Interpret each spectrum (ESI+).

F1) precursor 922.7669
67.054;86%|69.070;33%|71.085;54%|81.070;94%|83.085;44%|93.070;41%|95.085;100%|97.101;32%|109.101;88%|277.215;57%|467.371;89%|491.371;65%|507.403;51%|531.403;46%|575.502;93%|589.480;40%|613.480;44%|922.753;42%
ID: Tentative composition C55H104NO9+. Eluted at 640 s.
Peaks: m/z 589.480 C37H65O5+; m/z 575.502 C37H67O4+; m/z 507.403 C31H55O5+; m/z 491.371 C30H51O5+; m/z 467.371 C28H51O5+; m/z 277.215 C18H29O2+; m/z 109.101 C8H13+; m/z 97.101 C7H13+; m/z 95.085 C7H11+; m/z 93.070 C7H9+; m/z 83.085 C6H11+; m/z 81.070 C6H9+; m/z 71.085 C5H11+; m/z 69.070 C5H9+; m/z 67.054 C5H7+

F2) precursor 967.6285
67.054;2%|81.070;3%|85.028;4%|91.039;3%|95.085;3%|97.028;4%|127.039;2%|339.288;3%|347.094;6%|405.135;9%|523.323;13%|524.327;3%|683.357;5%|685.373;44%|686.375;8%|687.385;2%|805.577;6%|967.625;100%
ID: Precursor loses C6H10O5 to 805.577. Low-mass fragments fit 127.039 C6H7O3+, 97.028 C5H5O2+, 95.085 C7H11+, 91.039 C3H7O3+, 85.028 C4H5O2+, 81.070 C6H9+, 67.054 C5H7+. No confident formula. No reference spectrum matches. Eluted at 632 s.

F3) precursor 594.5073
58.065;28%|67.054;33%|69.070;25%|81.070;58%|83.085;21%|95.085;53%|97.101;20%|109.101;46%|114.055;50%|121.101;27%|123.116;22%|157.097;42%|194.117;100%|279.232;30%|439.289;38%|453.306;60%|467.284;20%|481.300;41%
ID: Tentative composition C36H68NO5+. Eluted at 642 s.
Peaks: m/z 279.232 C18H31O2+; m/z 194.117 C11H16NO2+; m/z 123.116 C9H15+; m/z 109.101 C8H13+; m/z 97.101 C7H13+; m/z 95.085 C7H11+; m/z 83.085 C6H11+; m/z 81.070 C6H9+; m/z 69.070 C5H9+; m/z 67.054 C5H7+

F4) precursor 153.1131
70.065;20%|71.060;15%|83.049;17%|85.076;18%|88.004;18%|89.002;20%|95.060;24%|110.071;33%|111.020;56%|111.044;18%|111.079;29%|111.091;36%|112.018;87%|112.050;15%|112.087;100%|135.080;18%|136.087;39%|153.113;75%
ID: Composition C7H13N4+; not identified further. Eluted at 638 s.

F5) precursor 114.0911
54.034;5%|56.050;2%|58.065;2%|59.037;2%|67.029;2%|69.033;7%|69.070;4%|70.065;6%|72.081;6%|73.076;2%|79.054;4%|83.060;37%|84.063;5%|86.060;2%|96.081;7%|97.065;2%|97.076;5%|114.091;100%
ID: C6H12NO+; most likely C6H11NO as [M+H]+. No structure assigned. Eluted at 627 s.

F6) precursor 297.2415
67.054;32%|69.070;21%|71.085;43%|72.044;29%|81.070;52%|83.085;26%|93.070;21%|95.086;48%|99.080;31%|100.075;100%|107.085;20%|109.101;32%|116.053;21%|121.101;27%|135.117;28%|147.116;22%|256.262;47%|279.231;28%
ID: C18H33O3+; most likely C18H32O3 as [M+H]+. No structure assigned. Eluted at 644 s.
Peaks: m/z 279.231 C18H31O2+ loss of H2O; m/z 147.116 C11H15+; m/z 135.117 C10H15+; m/z 109.101 C8H13+; m/z 107.085 C8H11+; m/z 99.080 C6H11O+; m/z 95.086 C7H11+; m/z 93.070 C7H9+; m/z 83.085 C6H11+; m/z 81.070 C6H9+; m/z 71.085 C5H11+; m/z 69.070 C5H9+; m/z 67.054 C5H7+

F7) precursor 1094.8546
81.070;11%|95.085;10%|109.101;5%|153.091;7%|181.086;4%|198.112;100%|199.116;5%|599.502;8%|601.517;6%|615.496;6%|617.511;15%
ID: Low-mass fragments fit 109.101 C8H13+, 95.085 C7H11+, 81.070 C6H9+. No confident formula. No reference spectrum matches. Eluted at 634 s.

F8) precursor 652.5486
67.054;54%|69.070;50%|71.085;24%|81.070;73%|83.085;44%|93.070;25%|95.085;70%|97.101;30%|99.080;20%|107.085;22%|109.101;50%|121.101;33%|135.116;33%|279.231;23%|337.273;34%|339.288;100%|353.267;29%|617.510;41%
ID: Tentative composition C39H74NO6+. Eluted at 637 s.
Peaks: m/z 617.510 C39H69O5+ loss of H2O + NH3; m/z 353.267 C21H37O4+; m/z 339.288 C21H39O3+; m/z 337.273 C21H37O3+; m/z 279.231 C18H31O2+; m/z 135.116 C10H15+; m/z 109.101 C8H13+; m/z 107.085 C8H11+; m/z 99.080 C6H11O+; m/z 97.101 C7H13+; m/z 95.085 C7H11+; m/z 93.070 C7H9+; m/z 83.085 C6H11+; m/z 81.070 C6H9+; m/z 71.085 C5H11+; m/z 69.070 C5H9+; m/z 67.054 C5H7+

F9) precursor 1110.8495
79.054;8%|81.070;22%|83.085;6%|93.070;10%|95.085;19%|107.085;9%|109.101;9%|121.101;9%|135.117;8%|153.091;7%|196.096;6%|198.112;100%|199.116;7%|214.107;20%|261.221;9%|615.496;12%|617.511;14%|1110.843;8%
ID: Low-mass fragments fit 135.117 C10H15+, 109.101 C8H13+, 107.085 C8H11+, 95.085 C7H11+, 93.070 C7H9+, 83.085 C6H11+, 81.070 C6H9+, 79.054 C6H7+. No confident formula. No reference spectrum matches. Eluted at 633 s.

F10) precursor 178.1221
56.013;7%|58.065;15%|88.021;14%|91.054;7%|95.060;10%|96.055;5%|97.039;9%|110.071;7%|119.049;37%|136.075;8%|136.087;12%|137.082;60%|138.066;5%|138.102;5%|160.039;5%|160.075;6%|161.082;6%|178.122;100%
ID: Tentative composition C11H16NO+. Eluted at 633 s.

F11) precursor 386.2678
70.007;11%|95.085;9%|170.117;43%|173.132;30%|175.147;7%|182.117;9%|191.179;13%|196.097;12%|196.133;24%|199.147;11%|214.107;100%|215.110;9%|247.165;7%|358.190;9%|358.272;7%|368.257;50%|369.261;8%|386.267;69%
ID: C24H36NO3+; most likely C24H35NO3 as [M+H]+. No structure assigned. Eluted at 639 s.
Peaks: m/z 386.267 precursor; m/z 368.257 C24H34NO2+ loss of H2O; m/z 358.272 C23H36NO2+ loss of CO; m/z 199.147 C15H19+; m/z 196.133 C11H18NO2+; m/z 196.097 C10H14NO3+; m/z 191.179 C14H23+; m/z 182.117 C10H16NO2+; m/z 175.147 C13H19+; m/z 173.132 C13H17+; m/z 170.117 C9H16NO2+; m/z 95.085 C7H11+

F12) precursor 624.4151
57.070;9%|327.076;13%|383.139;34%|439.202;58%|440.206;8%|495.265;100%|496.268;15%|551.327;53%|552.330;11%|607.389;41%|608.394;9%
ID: Tentative composition C38H59NO4P+. Eluted at 631 s.
Peaks: m/z 607.389 C38H56O4P+ loss of NH3; m/z 551.327 C34H48O4P+ loss of C4H11N; m/z 495.265 C30H40O4P+; m/z 439.202 C26H32O4P+; m/z 383.139 C22H24O4P+; m/z 327.076 C18H16O4P+; m/z 57.070 C4H9+
Possible structures for C38H55O4P [M+NH4]+ (probability): CC(C)(C)c1ccc(OP(=O)(Oc2ccc(C(C)(C)C)cc2C(C)(C)C)Oc2ccc(C(C)(C)C)cc2C(C)(C)C)cc1 (in silico) (17%); something else (83%)

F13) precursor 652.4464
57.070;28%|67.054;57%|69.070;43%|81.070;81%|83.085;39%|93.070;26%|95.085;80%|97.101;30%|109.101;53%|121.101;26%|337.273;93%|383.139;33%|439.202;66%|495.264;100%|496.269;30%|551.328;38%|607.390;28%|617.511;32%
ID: Precursor loses C2H7N to 607.390. Low-mass fragments fit 109.101 C8H13+, 97.101 C7H13+, 95.085 C7H11+, 93.070 C7H9+, 83.085 C6H11+, 81.070 C6H9+, 69.070 C5H9+, 67.054 C5H7+, 57.070 C4H9+. No confident formula. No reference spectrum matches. Eluted at 631 s.

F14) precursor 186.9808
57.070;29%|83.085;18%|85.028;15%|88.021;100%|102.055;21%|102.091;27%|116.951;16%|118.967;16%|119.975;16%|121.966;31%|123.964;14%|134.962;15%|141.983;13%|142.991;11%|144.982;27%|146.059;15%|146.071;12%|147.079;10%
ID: Reads as inorganic or metal-containing ion. This scan alone may not settle the call. Eluted at 643 s.

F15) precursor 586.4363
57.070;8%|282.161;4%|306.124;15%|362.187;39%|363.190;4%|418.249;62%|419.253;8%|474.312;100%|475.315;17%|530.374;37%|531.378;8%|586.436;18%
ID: C36H61NO3P+; most likely C36H60NO3P as [M+H]+. No structure assigned. Eluted at 639 s.
Peaks: m/z 586.436 precursor; m/z 530.374 C32H53NO3P+ loss of C4H8; m/z 474.312 C28H45NO3P+; m/z 418.249 C24H37NO3P+; m/z 362.187 C20H29NO3P+; m/z 306.124 C16H21NO3P+; m/z 57.070 C4H9+
Possible structures for C36H60NO3P [M+H]+ (probability): CCCCN(CCCC)P(=O)(Oc1ccc(C(C)(C)C)cc1C(C)(C)C)Oc1ccc(C(C)(C)C)cc1C(C)(C)C (in silico) (11%); CC(C)(C)c1cc(C(C)(C)C)c(OP(N)(=O)Oc2c(C(C)(C)C)cc(C(C)(C)C)cc2C(C)(C)C)c(C(C)(C)C)c1 (in silico) (3%); something else (86%)

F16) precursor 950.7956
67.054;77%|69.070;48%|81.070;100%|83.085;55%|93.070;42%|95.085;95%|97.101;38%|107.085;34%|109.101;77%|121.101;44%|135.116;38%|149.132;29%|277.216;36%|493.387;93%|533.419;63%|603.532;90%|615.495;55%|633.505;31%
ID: Tentative composition C57H108NO9+. Eluted at 641 s.
Peaks: m/z 603.532 C39H71O4+; m/z 533.419 C33H57O5+; m/z 493.387 C30H53O5+; m/z 277.216 C18H29O2+; m/z 149.132 C11H17+; m/z 135.116 C10H15+; m/z 109.101 C8H13+; m/z 107.085 C8H11+; m/z 97.101 C7H13+; m/z 95.085 C7H11+; m/z 93.070 C7H9+; m/z 83.085 C6H11+; m/z 81.070 C6H9+; m/z 69.070 C5H9+; m/z 67.054 C5H7+

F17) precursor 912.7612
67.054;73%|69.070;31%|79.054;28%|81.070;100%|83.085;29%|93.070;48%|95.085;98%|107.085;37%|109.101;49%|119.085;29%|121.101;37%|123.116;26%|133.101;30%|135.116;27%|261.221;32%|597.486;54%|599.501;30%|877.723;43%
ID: Tentative composition C57H102NO7+. Eluted at 639 s.
Peaks: m/z 877.723 C57H97O6+ loss of H2O + NH3; m/z 599.501 C39H67O4+; m/z 597.486 C39H65O4+; m/z 261.221 C18H29O+; m/z 135.116 C10H15+; m/z 133.101 C10H13+; m/z 123.116 C9H15+; m/z 119.085 C9H11+; m/z 109.101 C8H13+; m/z 107.085 C8H11+; m/z 95.085 C7H11+; m/z 93.070 C7H9+; m/z 83.085 C6H11+; m/z 81.070 C6H9+; m/z 79.054 C6H7+; m/z 69.070 C5H9+; m/z 67.054 C5H7+

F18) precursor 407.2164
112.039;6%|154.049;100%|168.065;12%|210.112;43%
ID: Formula candidates: C21H31N2O6+ 0.70. The first would be C21H30N2O6 as [M+H]+. Under C21H31N2O6+: assigned ions: 210.112 C11H16NO3+, 168.065 C8H10NO3+, 154.049 C7H8NO3+, 112.039 C5H6NO2+. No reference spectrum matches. Eluted at 629 s.

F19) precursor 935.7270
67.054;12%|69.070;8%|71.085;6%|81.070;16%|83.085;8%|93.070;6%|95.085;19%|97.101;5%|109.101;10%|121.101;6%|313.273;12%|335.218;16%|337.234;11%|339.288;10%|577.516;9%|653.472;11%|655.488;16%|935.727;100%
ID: Tentative composition C57H100NaO8+. Eluted at 643 s.
Peaks: m/z 935.727 precursor; m/z 655.488 C39H68NaO6+; m/z 653.472 C39H66NaO6+; m/z 339.288 C21H39O3+; m/z 337.234 C18H34NaO4+; m/z 335.218 C18H32NaO4+; m/z 313.273 C19H37O3+; m/z 109.101 C8H13+; m/z 97.101 C7H13+; m/z 95.085 C7H11+; m/z 93.070 C7H9+; m/z 83.085 C6H11+; m/z 81.070 C6H9+; m/z 71.085 C5H11+; m/z 69.070 C5H9+; m/z 67.054 C5H7+

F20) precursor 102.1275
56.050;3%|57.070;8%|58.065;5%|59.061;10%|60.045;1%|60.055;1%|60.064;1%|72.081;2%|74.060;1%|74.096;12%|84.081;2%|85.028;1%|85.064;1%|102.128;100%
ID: [M+H]+ of C6H15N; best candidate, uncertain: Triethylamine, CCN(CC)CC. Class: Organonitrogen compounds. Eluted at 624 s.
Peaks: m/z 102.128 precursor; m/z 74.096 C4H12N+ loss of C2H4; m/z 72.081 C4H10N+ loss of C2H6; m/z 58.065 C3H8N+ loss of C3H8; m/z 57.070 C4H9+ loss of C2H7N
Possible structures for C6H15N [M+H]+ (probability): Triethylamine, CCN(CC)CC (61%); N,N-dimethylbutylamine, CCCCN(C)C (4%); hexylamine, CCCCCCN (3%); something else (32%)

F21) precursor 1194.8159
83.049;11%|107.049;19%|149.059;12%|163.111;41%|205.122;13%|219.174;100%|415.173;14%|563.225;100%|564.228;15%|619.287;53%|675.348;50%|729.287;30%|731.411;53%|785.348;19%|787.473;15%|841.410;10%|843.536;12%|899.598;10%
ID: Tentative composition C73H112NO12+. Eluted at 638 s.
Peaks: m/z 899.598 C56H83O9+; m/z 787.473 C48H67O9+; m/z 731.411 C44H59O9+; m/z 729.287 C41H45O12+; m/z 415.173 C23H27O7+; m/z 219.174 C15H23O+; m/z 205.122 C13H17O2+; m/z 163.111 C11H15O+; m/z 149.059 C9H9O2+; m/z 107.049 C7H7O+; m/z 83.049 C5H7O+

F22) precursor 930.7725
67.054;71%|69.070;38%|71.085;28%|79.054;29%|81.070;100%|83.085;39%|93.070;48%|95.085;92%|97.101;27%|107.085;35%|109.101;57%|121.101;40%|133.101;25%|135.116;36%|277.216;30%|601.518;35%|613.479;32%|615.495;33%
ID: C57H104NO8+; most likely C57H100O8 as [M+NH4]+. No structure assigned. Eluted at 623 s.
Peaks: m/z 615.495 C39H67O5+; m/z 613.479 C39H65O5+; m/z 601.518 C39H69O4+; m/z 277.216 C18H29O2+; m/z 135.116 C10H15+; m/z 133.101 C10H13+; m/z 109.101 C8H13+; m/z 107.085 C8H11+; m/z 97.101 C7H13+; m/z 95.085 C7H11+; m/z 93.070 C7H9+; m/z 83.085 C6H11+; m/z 81.070 C6H9+; m/z 79.054 C6H7+; m/z 71.085 C5H11+; m/z 69.070 C5H9+; m/z 67.054 C5H7+

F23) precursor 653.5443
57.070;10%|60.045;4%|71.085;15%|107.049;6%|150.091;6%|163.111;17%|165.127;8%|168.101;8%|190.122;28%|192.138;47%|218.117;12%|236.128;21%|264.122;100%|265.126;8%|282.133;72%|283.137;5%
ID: Tentative composition C38H73N2O6+. The call may need more than this one scan. Eluted at 625 s.
Peaks: m/z 282.133 C14H20NO5+; m/z 264.122 C14H18NO4+; m/z 236.128 C13H18NO3+; m/z 218.117 C13H16NO2+; m/z 192.138 C12H18NO+; m/z 190.122 C12H16NO+; m/z 168.101 C9H14NO2+; m/z 165.127 C11H17O+; m/z 163.111 C11H15O+; m/z 150.091 C9H12NO+; m/z 107.049 C7H7O+; m/z 71.085 C5H11+; m/z 60.045 C2H6NO+; m/z 57.070 C4H9+

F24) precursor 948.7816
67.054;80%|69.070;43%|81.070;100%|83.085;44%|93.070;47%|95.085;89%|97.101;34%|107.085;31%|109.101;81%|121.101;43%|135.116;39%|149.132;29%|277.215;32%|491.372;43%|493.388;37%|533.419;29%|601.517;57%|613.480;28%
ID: Tentative composition C57H106NO9+. Eluted at 644 s.
Peaks: m/z 601.517 C39H69O4+; m/z 533.419 C33H57O5+; m/z 493.388 C30H53O5+; m/z 491.372 C30H51O5+; m/z 277.215 C18H29O2+; m/z 149.132 C11H17+; m/z 135.116 C10H15+; m/z 109.101 C8H13+; m/z 107.085 C8H11+; m/z 97.101 C7H13+; m/z 95.085 C7H11+; m/z 93.070 C7H9+; m/z 83.085 C6H11+; m/z 81.070 C6H9+; m/z 69.070 C5H9+; m/z 67.054 C5H7+

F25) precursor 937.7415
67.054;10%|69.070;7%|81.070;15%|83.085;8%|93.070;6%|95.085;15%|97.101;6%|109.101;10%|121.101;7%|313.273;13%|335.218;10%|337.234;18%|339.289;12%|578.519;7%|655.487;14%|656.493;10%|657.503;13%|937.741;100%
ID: Tentative composition C57H102NaO8+. Eluted at 642 s.
Peaks: m/z 937.741 precursor; m/z 655.487 C39H68NaO6+; m/z 339.289 C21H39O3+; m/z 337.234 C18H34NaO4+; m/z 335.218 C18H32NaO4+; m/z 313.273 C19H37O3+; m/z 109.101 C8H13+; m/z 97.101 C7H13+; m/z 95.085 C7H11+; m/z 93.070 C7H9+; m/z 83.085 C6H11+; m/z 81.070 C6H9+; m/z 69.070 C5H9+; m/z 67.054 C5H7+

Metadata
Organism: Alternaria
Mass spectrometer: Q Exactive
Preparation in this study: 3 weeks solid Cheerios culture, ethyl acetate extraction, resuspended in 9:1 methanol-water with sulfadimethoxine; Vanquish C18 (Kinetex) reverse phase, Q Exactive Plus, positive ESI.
Time: 3 weeks
Extract: ethyl acetate
Method: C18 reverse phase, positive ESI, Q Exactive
Material: fungal culture extract
Study: Chemical and Genetic Fungal Diversity
Repository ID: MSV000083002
